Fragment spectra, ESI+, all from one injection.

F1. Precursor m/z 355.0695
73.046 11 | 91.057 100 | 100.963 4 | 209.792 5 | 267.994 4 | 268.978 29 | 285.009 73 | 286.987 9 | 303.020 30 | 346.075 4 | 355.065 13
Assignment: Reads as siloxane background ion. Eluted at 4 s.

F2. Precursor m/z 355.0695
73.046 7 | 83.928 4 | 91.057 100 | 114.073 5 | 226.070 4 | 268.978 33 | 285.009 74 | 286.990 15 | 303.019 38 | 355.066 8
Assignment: Reads as siloxane background ion. A better scan would help confirm this. Eluted at 16 s.

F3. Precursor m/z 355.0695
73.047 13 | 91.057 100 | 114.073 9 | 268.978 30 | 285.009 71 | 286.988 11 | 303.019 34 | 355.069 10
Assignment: Reads as siloxane background ion. Eluted at 17 s.

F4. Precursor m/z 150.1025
68.049 1 (C4H6N+) | 109.076 31 (C6H9N2+) | 122.031 9 | 150.102 100 (C8H12N3+ precursor)
Assignment: Ion formula C8H12N3+; adduct and structure open. A better scan would help confirm this. Eluted at 19 s.

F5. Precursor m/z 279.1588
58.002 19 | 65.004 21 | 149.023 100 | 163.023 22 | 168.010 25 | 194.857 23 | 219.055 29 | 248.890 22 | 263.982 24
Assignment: Likely formula C16H22O4 ([M+H]+, ion C16H23O4+). Eluted at 23 s.

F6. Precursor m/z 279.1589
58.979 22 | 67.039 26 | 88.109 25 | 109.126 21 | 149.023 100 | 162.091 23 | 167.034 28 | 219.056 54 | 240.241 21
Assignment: Likely formula C16H22O4 ([M+H]+, ion C16H23O4+). Eluted at 25 s.

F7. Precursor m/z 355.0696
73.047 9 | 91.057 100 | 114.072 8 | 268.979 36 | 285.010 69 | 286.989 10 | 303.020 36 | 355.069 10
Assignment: Reads as siloxane background ion. Eluted at 26 s.

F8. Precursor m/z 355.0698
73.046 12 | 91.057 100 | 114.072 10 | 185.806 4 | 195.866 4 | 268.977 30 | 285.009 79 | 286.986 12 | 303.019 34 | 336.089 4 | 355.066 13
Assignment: Reads as siloxane background ion. Eluted at 27 s.

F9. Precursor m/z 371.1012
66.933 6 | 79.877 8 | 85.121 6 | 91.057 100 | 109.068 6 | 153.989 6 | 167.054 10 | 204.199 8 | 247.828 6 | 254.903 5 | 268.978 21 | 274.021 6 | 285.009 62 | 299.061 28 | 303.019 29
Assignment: Reads as siloxane background ion. Eluted at 33 s.

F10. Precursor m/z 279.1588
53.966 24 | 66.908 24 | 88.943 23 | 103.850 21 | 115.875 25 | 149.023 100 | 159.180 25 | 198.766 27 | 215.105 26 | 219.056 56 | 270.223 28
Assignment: Likely formula C16H22O4 ([M+H]+, ion C16H23O4+). Eluted at 33 s.

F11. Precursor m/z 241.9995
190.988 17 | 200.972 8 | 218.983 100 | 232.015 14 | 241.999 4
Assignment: Reads as inorganic or metal-containing ion. Eluted at 40 s.

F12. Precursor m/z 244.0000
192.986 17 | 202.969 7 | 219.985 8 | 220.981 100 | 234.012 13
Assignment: Reads as inorganic or metal-containing ion. Eluted at 42 s.

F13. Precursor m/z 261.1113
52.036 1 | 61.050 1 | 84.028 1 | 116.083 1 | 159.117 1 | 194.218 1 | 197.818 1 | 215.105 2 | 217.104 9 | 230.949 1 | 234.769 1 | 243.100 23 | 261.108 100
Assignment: Losses from the precursor: H2O to 243.100, CH2O2 to 215.105. Low-mass fragments fit 159.117 C12H15+. Eluted at 50 s.

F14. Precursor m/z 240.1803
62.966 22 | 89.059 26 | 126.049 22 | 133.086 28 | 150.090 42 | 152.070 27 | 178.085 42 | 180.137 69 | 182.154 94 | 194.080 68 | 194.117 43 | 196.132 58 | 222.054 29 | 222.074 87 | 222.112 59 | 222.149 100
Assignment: Best ion formula, uncertain: C10H26NO5+. A better scan would help confirm this. Eluted at 78 s.

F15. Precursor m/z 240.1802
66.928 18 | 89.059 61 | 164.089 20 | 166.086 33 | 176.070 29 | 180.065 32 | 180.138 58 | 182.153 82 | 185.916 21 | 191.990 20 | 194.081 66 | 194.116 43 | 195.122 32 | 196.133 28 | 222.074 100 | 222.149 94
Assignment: Best ion formula, uncertain: C10H26NO5+. A better scan would help confirm this. Eluted at 79 s.

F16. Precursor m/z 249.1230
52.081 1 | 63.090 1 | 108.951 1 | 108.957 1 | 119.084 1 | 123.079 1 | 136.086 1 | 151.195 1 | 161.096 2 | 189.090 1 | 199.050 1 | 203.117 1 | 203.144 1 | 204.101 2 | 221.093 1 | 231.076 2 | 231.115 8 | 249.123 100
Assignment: Best ion formula, uncertain: C13H17N2O3+. Eluted at 80 s.

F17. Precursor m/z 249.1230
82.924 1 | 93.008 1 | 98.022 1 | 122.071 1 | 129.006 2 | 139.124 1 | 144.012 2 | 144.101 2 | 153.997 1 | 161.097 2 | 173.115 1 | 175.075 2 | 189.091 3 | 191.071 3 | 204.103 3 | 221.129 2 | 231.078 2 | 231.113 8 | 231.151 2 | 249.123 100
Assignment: Best ion formula, uncertain: C13H17N2O3+. Eluted at 81 s.

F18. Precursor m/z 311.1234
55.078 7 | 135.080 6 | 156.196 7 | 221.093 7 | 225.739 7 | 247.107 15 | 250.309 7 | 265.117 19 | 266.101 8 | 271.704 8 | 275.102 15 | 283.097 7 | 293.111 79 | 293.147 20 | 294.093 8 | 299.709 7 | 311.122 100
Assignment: Ion formula C14H19N2O6+; adduct and structure open. A better scan would help confirm this. Eluted at 82 s.

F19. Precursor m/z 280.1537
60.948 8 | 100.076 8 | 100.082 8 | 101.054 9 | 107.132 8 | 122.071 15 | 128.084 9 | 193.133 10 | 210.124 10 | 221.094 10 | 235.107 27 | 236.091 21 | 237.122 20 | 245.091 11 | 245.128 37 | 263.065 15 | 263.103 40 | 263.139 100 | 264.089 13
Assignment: Reads as metal adduct ion. Eluted at 83 s.

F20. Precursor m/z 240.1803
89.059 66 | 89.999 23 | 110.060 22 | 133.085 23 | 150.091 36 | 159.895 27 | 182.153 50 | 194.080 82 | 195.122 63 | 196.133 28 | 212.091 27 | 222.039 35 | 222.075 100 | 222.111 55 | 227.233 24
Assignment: Best ion formula, uncertain: C10H26NO5+. A better scan would help confirm this. Eluted at 88 s.

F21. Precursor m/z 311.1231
69.061 9 | 97.102 10 | 105.993 9 | 107.950 14 | 110.878 9 | 131.085 11 (C10H11+) | 136.076 11 (C8H10NO+) | 172.899 10 | 247.108 17 (C13H15N2O3+) | 248.093 10 | 249.124 19 | 251.102 15 (C12H15N2O4+) | 263.984 11 | 265.117 26 (C13H17N2O4+) | 275.102 24 (C14H15N2O4+) | 293.113 71 (C14H17N2O5+) | 293.145 15 | 294.096 12 (C14H16NO6+) | 300.742 11 | 311.122 100 (C14H19N2O6+ precursor)
Assignment: Likely formula C14H18N2O6 ([M+H]+, ion C14H19N2O6+). Eluted at 89 s.

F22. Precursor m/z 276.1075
84.044 4 (C4H6NO+) | 95.955 4 | 98.060 6 (C5H8NO+) | 126.054 20 (C6H8NO2+) | 135.899 5 | 138.055 100 (C7H8NO2+) | 144.065 36 (C6H10NO3+) | 149.921 4 | 168.063 8 | 230.116 8 | 256.820 5 | 258.145 5 | 271.187 5
Assignment: Likely N-Acetylmuramic Acid, CC(=O)NC1C(O)OC(CO)C(O)C1OC(C)C(=O)O (C11H19NO8, [M+H-H2O]+). Eluted at 92 s.
Possible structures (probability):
- N-Acetylmuramic Acid, CC(=O)NC1C(O)OC(CO)C(O)C1OC(C)C(=O)O as [M+H-H2O]+ (74%)
- CC(O)=NC1C2OCC(O2)C(O)C1OC(C)C(=O)O as [M+H]+ (13%)
- other (13%)

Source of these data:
Source given for the study: environmental samples
Mass spectrometer: Q Exactive
Preparation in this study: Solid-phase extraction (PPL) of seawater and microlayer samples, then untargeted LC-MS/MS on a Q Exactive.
Extract: solid-phase extraction (PPL)
Material: sea surface microlayer
Setting: seaspray mesocosm
Title: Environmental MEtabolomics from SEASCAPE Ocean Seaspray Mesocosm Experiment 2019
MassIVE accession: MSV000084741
